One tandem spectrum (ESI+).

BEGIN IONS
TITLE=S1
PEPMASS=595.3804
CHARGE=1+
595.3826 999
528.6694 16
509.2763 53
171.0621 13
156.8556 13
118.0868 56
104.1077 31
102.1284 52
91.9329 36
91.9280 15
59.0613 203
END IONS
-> Tentative composition C31H56NaO9+. This ion alone may not settle the call. RT = 194 s

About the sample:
Organism: Homo sapiens
Mass spectrometer: Q-Exactive
Preparation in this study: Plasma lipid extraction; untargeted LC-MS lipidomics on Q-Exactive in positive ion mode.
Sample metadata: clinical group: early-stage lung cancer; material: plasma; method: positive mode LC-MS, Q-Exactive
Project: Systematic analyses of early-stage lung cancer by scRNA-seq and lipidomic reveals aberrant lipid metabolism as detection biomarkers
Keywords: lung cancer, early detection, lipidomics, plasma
